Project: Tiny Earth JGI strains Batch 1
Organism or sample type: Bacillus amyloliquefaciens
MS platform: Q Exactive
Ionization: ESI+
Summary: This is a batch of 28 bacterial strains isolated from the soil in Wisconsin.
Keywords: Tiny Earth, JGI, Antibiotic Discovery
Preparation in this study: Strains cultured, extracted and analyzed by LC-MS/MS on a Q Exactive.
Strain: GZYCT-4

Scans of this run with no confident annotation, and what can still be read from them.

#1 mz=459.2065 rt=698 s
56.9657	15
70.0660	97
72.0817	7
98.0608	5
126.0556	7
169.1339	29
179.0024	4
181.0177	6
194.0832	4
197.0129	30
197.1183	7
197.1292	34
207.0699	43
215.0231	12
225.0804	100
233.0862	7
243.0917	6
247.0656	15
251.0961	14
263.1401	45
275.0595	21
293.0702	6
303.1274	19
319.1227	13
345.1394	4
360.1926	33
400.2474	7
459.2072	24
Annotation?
Fragments with one fitting formula: 169.1339 C9H17N2O+, 126.0556 C6H8NO2+.

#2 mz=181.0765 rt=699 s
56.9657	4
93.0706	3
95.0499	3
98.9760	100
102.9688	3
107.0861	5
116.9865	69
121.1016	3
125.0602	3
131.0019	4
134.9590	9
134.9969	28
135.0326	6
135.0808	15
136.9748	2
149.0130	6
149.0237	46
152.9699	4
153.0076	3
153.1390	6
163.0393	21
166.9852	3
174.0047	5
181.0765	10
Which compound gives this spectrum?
Best ion formula, uncertain: C12H9N2+. Another ion of the same compound would help confirm this. Some main peaks are unassigned, so the spectrum may be mixed.

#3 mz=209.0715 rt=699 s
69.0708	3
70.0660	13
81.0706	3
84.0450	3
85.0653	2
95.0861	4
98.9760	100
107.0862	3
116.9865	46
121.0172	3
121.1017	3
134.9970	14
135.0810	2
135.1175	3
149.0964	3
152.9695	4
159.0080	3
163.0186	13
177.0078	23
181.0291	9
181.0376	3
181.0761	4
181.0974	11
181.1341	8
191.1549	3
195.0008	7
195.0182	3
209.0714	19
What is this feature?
Ion formula C13H9N2O+; adduct and structure open. Another ion of the same compound would help confirm this. Some main peaks are unassigned, so the spectrum may be mixed.

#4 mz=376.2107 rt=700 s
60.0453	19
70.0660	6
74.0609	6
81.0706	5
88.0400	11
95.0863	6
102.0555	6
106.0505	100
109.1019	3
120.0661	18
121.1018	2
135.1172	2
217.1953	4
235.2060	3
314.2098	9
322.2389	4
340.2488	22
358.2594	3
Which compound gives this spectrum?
Fragments with one fitting formula: 120.0661 C4H10NO3+, 106.0505 C3H8NO3+, 102.0555 C4H8NO2+, 95.0863 C7H11+, 88.0400 C3H6NO2+, 81.0706 C6H9+.

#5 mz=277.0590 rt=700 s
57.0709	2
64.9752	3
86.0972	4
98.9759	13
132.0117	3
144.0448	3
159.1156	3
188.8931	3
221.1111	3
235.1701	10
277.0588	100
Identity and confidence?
Ion formula C14H10N2NaO3+; adduct and structure open. Another ion of the same compound would help confirm this.

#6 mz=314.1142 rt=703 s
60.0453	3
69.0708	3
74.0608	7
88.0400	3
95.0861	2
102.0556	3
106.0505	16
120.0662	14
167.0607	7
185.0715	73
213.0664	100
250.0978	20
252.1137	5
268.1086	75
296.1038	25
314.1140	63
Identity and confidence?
[M+H]+ of C16H15N3O4; best candidate, uncertain: CC(O)C(NC(=O)c1cc2c(cn1)[nH]c1ccccc12)C(=O)O.
Peak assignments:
314.1140 precursor
296.1038 C16H14N3O3+ (H2O lost)
268.1086 C15H14N3O2+ (CH2O2 lost)
252.1137 C15H14N3O+ (CH2O3 lost)
250.0978 C15H12N3O+ (CH2O2 + H2O lost)
213.0664 C12H9N2O2+
185.0715 C11H9N2O+
167.0607 C11H7N2+
120.0662 C4H10NO3+
106.0505 C3H8NO3+
74.0608 C3H8NO+
Possible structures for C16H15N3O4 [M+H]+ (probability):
CC(O)C(NC(=O)c1cc2c(cn1)[nH]c1ccccc12)C(=O)O (63%)
other (37%)

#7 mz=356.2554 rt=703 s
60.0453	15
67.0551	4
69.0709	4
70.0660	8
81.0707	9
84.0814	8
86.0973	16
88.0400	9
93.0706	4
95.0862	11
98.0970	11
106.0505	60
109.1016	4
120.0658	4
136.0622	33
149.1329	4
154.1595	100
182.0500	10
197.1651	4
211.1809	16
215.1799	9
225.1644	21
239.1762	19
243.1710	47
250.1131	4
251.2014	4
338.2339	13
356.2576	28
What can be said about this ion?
Ranked ion formulas (unconfirmed): C18H34N3O4+, score 0.39. Fragments with one fitting formula: 154.1595 C10H20N+, 136.0622 C5H6N5+, 106.0505 C3H8NO3+, 98.0970 C6H12N+, 95.0862 C7H11+, 88.0400 C3H6NO2+, 84.0814 C5H10N+, 81.0707 C6H9+.

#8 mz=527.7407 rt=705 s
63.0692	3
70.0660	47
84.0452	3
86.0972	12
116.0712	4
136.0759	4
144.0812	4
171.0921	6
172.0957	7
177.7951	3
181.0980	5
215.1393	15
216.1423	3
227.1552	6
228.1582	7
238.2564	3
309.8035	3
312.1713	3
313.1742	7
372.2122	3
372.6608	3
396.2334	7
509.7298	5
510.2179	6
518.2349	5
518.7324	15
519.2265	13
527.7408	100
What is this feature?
Precursor loses H2O to 509.7298. Fragments with one fitting formula: 171.0921 C11H11N2+, 144.0812 C10H10N+, 136.0759 C8H10NO+, 116.0712 C5H10NO2+, 86.0972 C5H12N+, 84.0452 C4H6NO+.

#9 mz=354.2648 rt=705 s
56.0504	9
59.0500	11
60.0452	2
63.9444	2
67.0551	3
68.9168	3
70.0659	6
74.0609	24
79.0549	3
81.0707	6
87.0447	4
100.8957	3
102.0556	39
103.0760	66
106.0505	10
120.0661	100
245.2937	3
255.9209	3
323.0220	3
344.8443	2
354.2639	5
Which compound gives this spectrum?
C20H36NO4+; most likely C20H35NO4 as [M+H]+. No structure assigned.
Peak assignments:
354.2639 precursor
120.0661 C4H10NO3+
106.0505 C3H8NO3+
103.0760 C5H11O2+
102.0556 C4H8NO2+
87.0447 C4H7O2+
81.0707 C6H9+
74.0609 C3H8NO+
70.0659 C4H8N+
59.0500 C3H7O+
56.0504 C3H6N+

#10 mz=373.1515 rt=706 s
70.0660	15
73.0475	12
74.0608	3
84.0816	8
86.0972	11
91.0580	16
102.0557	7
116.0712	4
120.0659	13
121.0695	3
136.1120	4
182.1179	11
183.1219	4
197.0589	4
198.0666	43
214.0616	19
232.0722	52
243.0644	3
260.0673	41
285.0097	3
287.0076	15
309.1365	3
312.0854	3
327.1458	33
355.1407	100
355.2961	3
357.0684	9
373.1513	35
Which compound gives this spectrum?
C18H21N4O5+; most likely C18H20N4O5 as [M+H]+. No structure assigned. Class: Carboxylic acids and derivatives.
Peak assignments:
373.1513 precursor
355.1407 C18H19N4O4+ (H2O lost)
327.1458 C17H19N4O3+ (CH2O2 lost)
260.0673 C12H10N3O4+
232.0722 C11H10N3O3+
214.0616 C11H8N3O2+
198.0666 C11H8N3O+
182.1179 C10H16NO2+
120.0659 C4H10NO3+
102.0557 C4H8NO2+
86.0972 C5H12N+
84.0816 C5H10N+
70.0660 C4H8N+

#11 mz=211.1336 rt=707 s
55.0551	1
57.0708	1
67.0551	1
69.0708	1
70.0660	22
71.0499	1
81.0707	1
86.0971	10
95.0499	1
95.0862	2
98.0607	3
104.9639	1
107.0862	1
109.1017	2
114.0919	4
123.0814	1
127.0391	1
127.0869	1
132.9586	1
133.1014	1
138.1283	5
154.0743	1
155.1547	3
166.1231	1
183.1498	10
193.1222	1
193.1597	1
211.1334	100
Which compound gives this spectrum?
Fragments with one fitting formula: 138.1283 C9H16N+, 109.1017 C8H13+, 95.0862 C7H11+, 86.0971 C5H12N+.

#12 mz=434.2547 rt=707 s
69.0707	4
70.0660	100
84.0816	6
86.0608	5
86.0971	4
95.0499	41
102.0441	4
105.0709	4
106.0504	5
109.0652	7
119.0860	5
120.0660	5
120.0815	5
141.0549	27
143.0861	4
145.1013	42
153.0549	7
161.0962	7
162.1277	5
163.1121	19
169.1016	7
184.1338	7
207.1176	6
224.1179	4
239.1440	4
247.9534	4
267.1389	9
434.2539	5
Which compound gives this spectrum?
Best ion formula, uncertain: C24H36NO6+.
Peak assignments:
434.2539 precursor
239.1440 C17H19O+
207.1176 C16H15+
184.1338 C10H18NO2+
169.1016 C13H13+
163.1121 C11H15O+
162.1277 C11H16N+
161.0962 C11H13O+
153.0549 C8H9O3+
145.1013 C11H13+
143.0861 C11H11+
141.0549 C7H9O3+
120.0815 C8H10N+
120.0660 C4H10NO3+
119.0860 C9H11+
109.0652 C7H9O+
106.0504 C3H8NO3+
105.0709 C8H9+
95.0499 C6H7O+
86.0971 C5H12N+
86.0608 C4H8NO+
84.0816 C5H10N+
70.0660 C4H8N+
69.0707 C5H9+

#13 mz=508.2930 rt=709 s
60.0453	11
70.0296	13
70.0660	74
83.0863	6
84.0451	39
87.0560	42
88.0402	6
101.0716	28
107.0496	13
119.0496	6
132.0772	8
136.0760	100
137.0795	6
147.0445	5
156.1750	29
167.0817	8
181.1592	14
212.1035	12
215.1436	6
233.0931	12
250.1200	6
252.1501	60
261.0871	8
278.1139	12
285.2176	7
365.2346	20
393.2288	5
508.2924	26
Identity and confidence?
Fragments with one fitting formula: 167.0817 C8H11N2O2+, 156.1750 C10H22N+, 136.0760 C8H10NO+, 107.0496 C7H7O+, 101.0716 C4H9N2O+, 88.0402 C3H6NO2+, 87.0560 C3H7N2O+, 84.0451 C4H6NO+, 83.0863 C6H11+.

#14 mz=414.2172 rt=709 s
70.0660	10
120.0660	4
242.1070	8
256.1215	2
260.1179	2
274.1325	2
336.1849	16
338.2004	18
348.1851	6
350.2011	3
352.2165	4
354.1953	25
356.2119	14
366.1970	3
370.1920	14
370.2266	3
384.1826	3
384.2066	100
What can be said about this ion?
Precursor loses CH2O to 384.2066, C2H4O2 to 354.1953.

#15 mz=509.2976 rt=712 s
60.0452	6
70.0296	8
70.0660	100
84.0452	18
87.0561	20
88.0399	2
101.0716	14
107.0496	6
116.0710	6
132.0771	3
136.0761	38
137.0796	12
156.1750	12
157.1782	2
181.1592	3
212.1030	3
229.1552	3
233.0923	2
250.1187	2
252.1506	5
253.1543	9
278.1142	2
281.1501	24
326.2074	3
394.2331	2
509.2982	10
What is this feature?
Fragments with one fitting formula: 156.1750 C10H22N+, 136.0761 C8H10NO+, 116.0710 C5H10NO2+, 107.0496 C7H7O+, 101.0716 C4H9N2O+, 87.0561 C3H7N2O+, 84.0452 C4H6NO+.
